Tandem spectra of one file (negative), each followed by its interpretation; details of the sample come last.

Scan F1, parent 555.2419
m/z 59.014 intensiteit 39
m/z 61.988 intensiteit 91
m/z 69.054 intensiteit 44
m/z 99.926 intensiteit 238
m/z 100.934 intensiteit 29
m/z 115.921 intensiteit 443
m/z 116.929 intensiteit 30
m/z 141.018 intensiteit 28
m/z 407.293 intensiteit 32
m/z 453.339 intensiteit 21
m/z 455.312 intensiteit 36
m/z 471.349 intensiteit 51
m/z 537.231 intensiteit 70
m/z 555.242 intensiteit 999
Losses from the precursor: H2O to 537.231. Low-mass fragments fit 59.014 C2H3O2-. No confident formula. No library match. Collision energy 27.5.

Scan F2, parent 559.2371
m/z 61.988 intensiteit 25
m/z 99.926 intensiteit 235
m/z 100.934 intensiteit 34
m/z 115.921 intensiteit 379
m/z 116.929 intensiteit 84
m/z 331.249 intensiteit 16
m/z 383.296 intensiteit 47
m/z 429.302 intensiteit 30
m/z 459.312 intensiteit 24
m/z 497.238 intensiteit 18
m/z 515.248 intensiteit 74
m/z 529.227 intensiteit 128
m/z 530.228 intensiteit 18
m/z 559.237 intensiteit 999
Losses from the precursor: CH2O to 529.227, CO2 to 515.248. No confident formula. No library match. Collision energy 27.5.

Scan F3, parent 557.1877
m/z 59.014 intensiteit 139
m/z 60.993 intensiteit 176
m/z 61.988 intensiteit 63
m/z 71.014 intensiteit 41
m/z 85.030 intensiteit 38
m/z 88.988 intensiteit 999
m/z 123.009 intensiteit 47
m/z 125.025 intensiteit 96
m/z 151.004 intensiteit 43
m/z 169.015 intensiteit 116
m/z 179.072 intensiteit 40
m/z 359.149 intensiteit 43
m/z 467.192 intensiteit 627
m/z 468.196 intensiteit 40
Tentative composition C25H33O14-. Collision energy 27.5.
Fragment ions: 59.014 C2H3O2-; 60.993 CHO3-; 71.014 C3H3O2-; 88.988 C2HO4-; 125.025 C6H5O3-; 169.015 C7H5O5-; 179.072 C10H11O3-; 359.149 C20H23O6-; 467.192 C23H31O10- (C2H2O4 lost)

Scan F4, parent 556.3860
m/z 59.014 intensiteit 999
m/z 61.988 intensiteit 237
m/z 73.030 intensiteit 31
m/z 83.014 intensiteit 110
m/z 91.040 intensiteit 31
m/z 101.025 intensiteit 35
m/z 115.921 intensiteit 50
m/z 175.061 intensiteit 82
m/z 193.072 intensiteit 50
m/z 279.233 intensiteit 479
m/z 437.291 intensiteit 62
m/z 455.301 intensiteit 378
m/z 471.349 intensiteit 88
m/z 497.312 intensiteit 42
Tentative formulas, best first: C30H54NO8-, score 0.88. Under C30H54NO8-: assigned ions: 497.312 C27H45O8-, 455.301 C25H43O7-, 437.291 C25H41O6-, 279.233 C18H31O2-, 193.072 C7H13O6-, 175.061 C7H11O5-, 83.014 C4H3O2-, 59.014 C2H3O2-. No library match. Collision energy 27.5.

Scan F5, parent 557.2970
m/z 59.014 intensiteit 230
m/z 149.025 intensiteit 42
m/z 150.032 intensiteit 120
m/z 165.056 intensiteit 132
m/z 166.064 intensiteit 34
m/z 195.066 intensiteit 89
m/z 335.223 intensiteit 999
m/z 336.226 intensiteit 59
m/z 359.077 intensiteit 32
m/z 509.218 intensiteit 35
Likely formula C26H42O9 ([M+CH3COO]-, ion C28H45O11-). Collision energy 27.5.
Fragment ions: 59.014 C2H3O2-; 149.025 C8H5O3-; 150.032 C8H6O3-•; 165.056 C9H9O3-; 195.066 C10H11O4-; 335.223 C20H31O4-

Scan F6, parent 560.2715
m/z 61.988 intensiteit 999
Tentative formulas, best first: C26H42NO12-, score 0.89. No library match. Collision energy 27.5.

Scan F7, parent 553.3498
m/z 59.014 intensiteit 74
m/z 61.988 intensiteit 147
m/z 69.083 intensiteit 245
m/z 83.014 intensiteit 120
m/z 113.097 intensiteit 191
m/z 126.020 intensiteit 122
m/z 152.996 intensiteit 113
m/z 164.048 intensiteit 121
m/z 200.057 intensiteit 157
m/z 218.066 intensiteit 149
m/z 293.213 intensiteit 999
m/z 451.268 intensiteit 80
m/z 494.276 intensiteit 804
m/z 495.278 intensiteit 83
Losses from the precursor: C3H9N to 494.276. Low-mass fragments fit 126.020 C5H4NO3-, 113.097 C7H13O-, 83.014 C4H3O2-, 59.014 C2H3O2-. No confident formula. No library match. Collision energy 27.5.

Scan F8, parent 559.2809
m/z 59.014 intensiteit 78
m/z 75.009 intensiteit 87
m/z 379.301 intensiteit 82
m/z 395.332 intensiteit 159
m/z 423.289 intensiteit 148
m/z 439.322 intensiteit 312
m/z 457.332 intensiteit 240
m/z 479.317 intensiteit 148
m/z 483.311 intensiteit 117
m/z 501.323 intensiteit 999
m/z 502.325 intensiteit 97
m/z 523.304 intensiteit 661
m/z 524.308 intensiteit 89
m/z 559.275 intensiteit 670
Losses from the precursor: HCl to 523.304. Low-mass fragments fit 75.009 C2H3O3-, 59.014 C2H3O2-. No confident formula. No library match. Collision energy 27.5.

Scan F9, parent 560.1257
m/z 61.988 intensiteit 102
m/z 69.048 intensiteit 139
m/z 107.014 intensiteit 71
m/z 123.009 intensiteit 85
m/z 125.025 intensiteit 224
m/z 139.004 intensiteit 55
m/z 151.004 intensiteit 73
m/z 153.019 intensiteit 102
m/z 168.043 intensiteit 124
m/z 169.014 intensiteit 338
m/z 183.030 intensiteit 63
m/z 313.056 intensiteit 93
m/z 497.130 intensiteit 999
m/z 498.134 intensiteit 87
Tentative composition C22H26NO16-. Collision energy 27.5.

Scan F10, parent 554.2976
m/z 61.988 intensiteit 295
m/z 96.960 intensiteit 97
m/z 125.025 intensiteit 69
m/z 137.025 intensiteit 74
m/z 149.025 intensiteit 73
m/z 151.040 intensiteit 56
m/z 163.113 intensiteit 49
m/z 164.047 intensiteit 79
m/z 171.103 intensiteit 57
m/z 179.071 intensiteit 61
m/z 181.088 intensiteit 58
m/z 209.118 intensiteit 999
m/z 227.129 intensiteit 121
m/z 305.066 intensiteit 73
Low-mass fragments fit 171.103 C9H15O3-, 125.025 C6H5O3-. No confident formula. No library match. Collision energy 27.5.

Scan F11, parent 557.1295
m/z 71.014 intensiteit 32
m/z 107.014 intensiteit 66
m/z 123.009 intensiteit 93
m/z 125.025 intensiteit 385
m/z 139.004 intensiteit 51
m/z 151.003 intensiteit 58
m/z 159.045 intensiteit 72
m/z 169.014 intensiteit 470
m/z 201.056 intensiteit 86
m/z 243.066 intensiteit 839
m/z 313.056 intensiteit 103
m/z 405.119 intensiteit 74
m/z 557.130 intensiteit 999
[M-H]- of C27H26O13; a weak lead is O=C(OCC1OC(Oc2cc(C=Cc3cc(O)cc(O)c3)ccc2O)C(O)C(O)C1O)c1cc(O)c(O)c(O)c1 or something close to it. Collision energy 27.5.
Fragment ions: 125.025 C6H5O3-; 159.045 C10H7O2-; 169.014 C7H5O5-; 201.056 C12H9O3-; 243.066 C14H11O4-; 313.056 C13H13O9-; 405.119 C20H21O9-; 557.130 C27H25O13- (precursor)

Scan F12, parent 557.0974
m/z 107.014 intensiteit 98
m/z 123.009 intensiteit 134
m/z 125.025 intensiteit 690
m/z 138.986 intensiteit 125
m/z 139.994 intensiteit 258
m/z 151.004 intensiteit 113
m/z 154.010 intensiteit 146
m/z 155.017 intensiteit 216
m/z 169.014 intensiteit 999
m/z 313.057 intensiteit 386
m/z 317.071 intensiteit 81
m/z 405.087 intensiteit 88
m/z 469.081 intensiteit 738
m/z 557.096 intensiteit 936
Tentative composition C23H25O14S-. Collision energy 27.5.
Fragment ions: 125.025 C6H5O3-; 139.994 C6H4O2S-•; 154.010 C7H6O2S-•; 155.017 C7H7O2S-; 169.014 C7H5O5-; 313.057 C13H13O9-; 317.071 C13H17O7S-; 405.087 C16H21O10S-; 469.081 C20H21O11S- (C3H4O3 lost); 557.096 C23H25O14S- (precursor)

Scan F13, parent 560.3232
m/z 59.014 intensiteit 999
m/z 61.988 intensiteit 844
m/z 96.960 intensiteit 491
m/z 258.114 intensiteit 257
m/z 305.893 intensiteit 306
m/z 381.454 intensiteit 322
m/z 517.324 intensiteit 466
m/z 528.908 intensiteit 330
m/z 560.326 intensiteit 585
Tentative composition C31H46NO8-. Collision energy 27.5.
Fragment ions: 59.014 C2H3O2-; 258.114 C15H16NO3-; 560.326 C31H46NO8- (precursor)

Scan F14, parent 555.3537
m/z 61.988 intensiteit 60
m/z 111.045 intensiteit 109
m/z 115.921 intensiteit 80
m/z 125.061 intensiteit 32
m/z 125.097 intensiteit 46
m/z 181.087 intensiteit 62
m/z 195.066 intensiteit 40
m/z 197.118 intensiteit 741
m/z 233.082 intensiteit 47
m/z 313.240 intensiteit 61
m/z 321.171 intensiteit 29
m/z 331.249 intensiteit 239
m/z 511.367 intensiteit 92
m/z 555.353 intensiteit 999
Likely formula C30H52O9 ([M-H]-, ion C30H51O9-). Collision energy 27.5.
Fragment ions: 111.045 C6H7O2-; 125.061 C7H9O2-; 125.097 C8H13O-; 181.087 C10H13O3-; 195.066 C10H11O4-; 197.118 C11H17O3-; 233.082 C13H13O4-; 313.240 C18H33O4-; 331.249 C18H35O5-; 555.353 C30H51O9- (precursor)

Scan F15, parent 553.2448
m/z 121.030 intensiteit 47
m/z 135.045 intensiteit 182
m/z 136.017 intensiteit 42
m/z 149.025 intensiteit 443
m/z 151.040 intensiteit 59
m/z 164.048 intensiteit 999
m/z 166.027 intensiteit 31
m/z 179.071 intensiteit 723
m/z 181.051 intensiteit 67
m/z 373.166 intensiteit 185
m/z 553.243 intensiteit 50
Tentative formulas, best first: C31H37O9-, score 0.89. Top candidate: [M-H]- of C31H38O9. Under C31H37O9-: main product ions: 373.166 C21H25O6-, 181.051 C9H9O4-, 179.071 C10H11O3-, 151.040 C8H7O3-, 149.025 C8H5O3-, 135.045 C8H7O2-, 121.030 C7H5O2-. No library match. Collision energy 27.5.

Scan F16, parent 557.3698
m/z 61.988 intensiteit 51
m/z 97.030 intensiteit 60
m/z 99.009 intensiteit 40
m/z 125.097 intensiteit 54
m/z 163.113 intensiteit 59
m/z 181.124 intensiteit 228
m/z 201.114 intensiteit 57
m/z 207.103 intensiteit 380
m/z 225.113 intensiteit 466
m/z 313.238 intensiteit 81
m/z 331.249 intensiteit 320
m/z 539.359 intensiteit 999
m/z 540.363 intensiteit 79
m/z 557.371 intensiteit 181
Tentative composition C30H53O9-. Collision energy 27.5.
Fragment ions: 97.030 C5H5O2-; 99.009 C4H3O3-; 125.097 C8H13O-; 163.113 C11H15O-; 181.124 C11H17O2-; 201.114 C10H17O4-; 207.103 C12H15O3-; 225.113 C12H17O4-; 313.238 C18H33O4-; 331.249 C18H35O5-; 539.359 C30H51O8- (H2O lost); 557.371 C30H53O9- (precursor)

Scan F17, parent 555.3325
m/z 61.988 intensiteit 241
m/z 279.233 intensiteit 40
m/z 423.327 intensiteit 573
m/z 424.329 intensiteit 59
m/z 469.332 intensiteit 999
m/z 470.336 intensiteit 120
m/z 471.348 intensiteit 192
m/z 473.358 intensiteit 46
Tentative composition C33H47O7-. Collision energy 27.5.
Fragment ions: 279.233 C18H31O2-; 423.327 C29H43O2-; 469.332 C30H45O4- (C3H2O3 lost); 471.348 C30H47O4- (C3O3 lost)

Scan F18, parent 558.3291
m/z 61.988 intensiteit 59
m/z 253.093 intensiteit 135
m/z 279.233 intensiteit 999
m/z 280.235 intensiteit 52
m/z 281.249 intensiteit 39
Tentative formulas, best first: C28H48NO10-, score 0.83. Under C28H48NO10-: peaks explained: 279.233 C18H31O2-, 253.093 C9H17O8-. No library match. Collision energy 27.5.

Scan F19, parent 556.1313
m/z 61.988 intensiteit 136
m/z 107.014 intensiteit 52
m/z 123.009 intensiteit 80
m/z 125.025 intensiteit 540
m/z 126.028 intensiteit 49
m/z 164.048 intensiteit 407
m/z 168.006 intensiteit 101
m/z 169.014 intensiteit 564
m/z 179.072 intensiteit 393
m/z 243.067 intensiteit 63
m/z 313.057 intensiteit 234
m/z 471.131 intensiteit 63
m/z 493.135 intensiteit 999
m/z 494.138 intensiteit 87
Low-mass fragments fit 125.025 C6H5O3-. No confident formula. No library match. Collision energy 27.5.

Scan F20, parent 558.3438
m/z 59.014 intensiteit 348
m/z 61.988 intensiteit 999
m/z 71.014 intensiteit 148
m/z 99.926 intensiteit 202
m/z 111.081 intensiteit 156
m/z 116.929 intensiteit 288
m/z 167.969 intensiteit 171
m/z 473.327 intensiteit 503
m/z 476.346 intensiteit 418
Tentative composition C32H48NO7-. Collision energy 27.5.
Fragment ions: 59.014 C2H3O2-; 71.014 C3H3O2-; 111.081 C7H11O-; 473.327 C29H45O5- (C3H3NO2 lost)

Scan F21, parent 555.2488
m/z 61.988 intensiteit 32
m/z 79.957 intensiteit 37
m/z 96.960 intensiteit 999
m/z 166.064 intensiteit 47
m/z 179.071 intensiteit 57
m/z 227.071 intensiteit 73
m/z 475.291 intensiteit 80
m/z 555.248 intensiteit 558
Tentative formulas, best first: C25H39N4O8S-, score 0.09. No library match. Collision energy 27.5.

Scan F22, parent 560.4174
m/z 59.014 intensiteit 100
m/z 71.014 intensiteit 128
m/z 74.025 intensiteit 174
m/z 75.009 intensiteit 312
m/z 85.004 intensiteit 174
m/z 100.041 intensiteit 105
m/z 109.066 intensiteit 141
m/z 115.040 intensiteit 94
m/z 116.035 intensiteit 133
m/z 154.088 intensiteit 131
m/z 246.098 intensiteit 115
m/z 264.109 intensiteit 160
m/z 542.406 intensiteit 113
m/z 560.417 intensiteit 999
Tentative composition C30H58NO8-. Collision energy 27.5.
Fragment ions: 59.014 C2H3O2-; 71.014 C3H3O2-; 74.025 C2H4NO2-; 75.009 C2H3O3-; 100.041 C4H6NO2-; 109.066 C7H9O-; 115.040 C5H7O3-; 116.035 C4H6NO3-; 154.088 C8H12NO2-; 246.098 C10H16NO6-; 264.109 C10H18NO7-; 542.406 C30H56NO7- (H2O lost); 560.417 C30H58NO8- (precursor)

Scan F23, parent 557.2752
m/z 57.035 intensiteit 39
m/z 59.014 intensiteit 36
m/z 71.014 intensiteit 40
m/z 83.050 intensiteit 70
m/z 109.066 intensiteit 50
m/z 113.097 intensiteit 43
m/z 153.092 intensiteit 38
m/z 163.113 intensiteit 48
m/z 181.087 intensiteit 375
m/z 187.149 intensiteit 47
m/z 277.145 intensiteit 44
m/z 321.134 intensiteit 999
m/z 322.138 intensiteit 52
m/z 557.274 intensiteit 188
Tentative composition C31H41O9-. Collision energy 27.5.
Fragment ions: 71.014 C3H3O2-; 83.050 C5H7O-; 109.066 C7H9O-; 113.097 C7H13O-; 163.113 C11H15O-; 181.087 C10H13O3-; 187.149 C14H19-; 277.145 C16H21O4-; 321.134 C17H21O6-; 557.274 C31H41O9- (precursor)

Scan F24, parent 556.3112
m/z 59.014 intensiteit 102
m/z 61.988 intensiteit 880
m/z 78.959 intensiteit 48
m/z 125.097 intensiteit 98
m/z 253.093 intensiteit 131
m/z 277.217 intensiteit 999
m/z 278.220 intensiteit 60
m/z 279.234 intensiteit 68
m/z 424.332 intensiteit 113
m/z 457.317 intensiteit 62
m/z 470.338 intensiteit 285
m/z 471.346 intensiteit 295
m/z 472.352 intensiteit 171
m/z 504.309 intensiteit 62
Low-mass fragments fit 125.097 C8H13O-, 59.014 C2H3O2-. No confident formula. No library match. Collision energy 27.5.

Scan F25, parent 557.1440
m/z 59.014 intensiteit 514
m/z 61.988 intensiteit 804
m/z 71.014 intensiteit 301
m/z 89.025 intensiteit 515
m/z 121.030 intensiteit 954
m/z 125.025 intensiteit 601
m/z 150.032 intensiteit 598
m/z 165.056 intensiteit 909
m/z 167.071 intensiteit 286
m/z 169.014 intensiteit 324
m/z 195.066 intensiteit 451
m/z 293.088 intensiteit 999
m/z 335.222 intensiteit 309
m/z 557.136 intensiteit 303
Low-mass fragments fit 125.025 C6H5O3-, 89.025 C3H5O3-, 71.014 C3H3O2-, 59.014 C2H3O2-. Possible markers: 89.025 (lactate). No confident formula. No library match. Collision energy 27.5.

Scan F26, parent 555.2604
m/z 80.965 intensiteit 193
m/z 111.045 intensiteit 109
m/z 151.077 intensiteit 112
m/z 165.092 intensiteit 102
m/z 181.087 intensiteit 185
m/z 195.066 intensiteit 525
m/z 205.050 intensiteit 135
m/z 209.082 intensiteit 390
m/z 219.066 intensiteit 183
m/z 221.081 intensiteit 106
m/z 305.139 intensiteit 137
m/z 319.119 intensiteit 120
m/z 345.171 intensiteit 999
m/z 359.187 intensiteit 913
Tentative composition C31H39O9-. Collision energy 27.5.
Fragment ions: 111.045 C6H7O2-; 151.077 C9H11O2-; 165.092 C10H13O2-; 181.087 C10H13O3-; 195.066 C10H11O4-; 205.050 C11H9O4-; 209.082 C11H13O4-; 219.066 C12H11O4-; 305.139 C17H21O5-; 319.119 C17H19O6-; 345.171 C20H25O5-; 359.187 C21H27O5-

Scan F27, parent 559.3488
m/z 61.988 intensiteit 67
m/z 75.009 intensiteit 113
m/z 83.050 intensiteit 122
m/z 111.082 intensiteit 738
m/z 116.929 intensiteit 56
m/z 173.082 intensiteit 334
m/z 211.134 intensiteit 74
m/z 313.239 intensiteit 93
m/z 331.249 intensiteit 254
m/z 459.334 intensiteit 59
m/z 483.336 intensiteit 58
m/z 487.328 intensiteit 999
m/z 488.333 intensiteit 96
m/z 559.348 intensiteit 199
Tentative composition C29H51O10-. Collision energy 27.5.
Fragment ions: 75.009 C2H3O3-; 83.050 C5H7O-; 111.082 C7H11O-; 173.082 C8H13O4-; 211.134 C12H19O3-; 313.239 C18H33O4-; 331.249 C18H35O5-; 459.334 C25H47O7-; 487.328 C26H47O8- (C3H4O2 lost); 559.348 C29H51O10- (precursor)

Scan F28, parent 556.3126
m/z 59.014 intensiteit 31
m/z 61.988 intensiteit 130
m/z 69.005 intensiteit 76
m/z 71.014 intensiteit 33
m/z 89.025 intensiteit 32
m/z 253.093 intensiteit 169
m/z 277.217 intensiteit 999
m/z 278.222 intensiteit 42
Tentative formulas, best first: C28H46NO10-, score 0.89. Under C28H46NO10-: fragments: 277.217 C18H29O2-, 253.093 C9H17O8-. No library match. Collision energy 27.5.

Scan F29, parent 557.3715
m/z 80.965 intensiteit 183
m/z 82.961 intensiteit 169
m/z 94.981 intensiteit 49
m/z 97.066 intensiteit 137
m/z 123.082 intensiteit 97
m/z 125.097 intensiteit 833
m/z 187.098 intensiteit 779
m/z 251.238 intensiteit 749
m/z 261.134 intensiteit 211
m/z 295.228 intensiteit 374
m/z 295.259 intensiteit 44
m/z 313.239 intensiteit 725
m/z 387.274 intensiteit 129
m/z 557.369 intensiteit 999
Low-mass fragments fit 125.097 C8H13O-, 123.082 C8H11O-, 97.066 C6H9O-. No confident formula. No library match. Collision energy 27.5.

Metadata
Source given for the study: Callistemon rigidus
Instrument: Q Exactive
Title: Reference metabolome of Callistemon rigidus, several tissues, redundant spectra removed
